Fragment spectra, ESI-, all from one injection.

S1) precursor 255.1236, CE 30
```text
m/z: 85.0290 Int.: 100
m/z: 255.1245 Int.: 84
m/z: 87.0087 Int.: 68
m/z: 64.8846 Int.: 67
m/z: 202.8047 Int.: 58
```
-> Best ion formula, uncertain: C13H19O5-. The spectrum may be mixed. Observed at 0.9 min.
Peaks:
- 85.0290: C4H5O2-
- 87.0087: C3H3O3-
- 255.1245: precursor

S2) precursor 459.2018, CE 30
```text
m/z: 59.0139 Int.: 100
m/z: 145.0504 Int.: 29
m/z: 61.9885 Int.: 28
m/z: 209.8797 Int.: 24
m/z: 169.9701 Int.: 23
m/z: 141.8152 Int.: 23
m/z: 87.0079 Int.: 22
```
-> Best ion formula, uncertain: C25H31O8-. This scan alone may not settle the call. Observed at 0.9 min.
Peaks:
- 59.0139: C2H3O2-
- 87.0079: C3H3O3-
- 145.0504: C6H9O4-

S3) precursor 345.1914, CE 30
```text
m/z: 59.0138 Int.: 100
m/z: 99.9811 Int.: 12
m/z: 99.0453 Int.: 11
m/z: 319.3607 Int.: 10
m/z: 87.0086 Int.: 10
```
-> Best ion formula, uncertain: C17H29O7-. The spectrum may be mixed. Observed at 0.9 min.
Peaks:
- 59.0138: C2H3O2-
- 87.0086: C3H3O3-
- 99.0453: C5H7O2-
- 99.9811: C3O4-•

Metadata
Sample origin: Caenorhabditis elegans
MS platform: Thermo Orbitrap ID-X Tribrid
Study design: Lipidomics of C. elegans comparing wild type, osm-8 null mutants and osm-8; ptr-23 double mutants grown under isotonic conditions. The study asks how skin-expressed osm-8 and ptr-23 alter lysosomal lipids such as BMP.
Time: day 1 adult
Method: negative mode lipidomics, C18
Genotype: osm-8(dr170) mutant
Medium: NGM plates with OP50, 51 mM NaCl
Material: whole worms (day 1 adults)
Title: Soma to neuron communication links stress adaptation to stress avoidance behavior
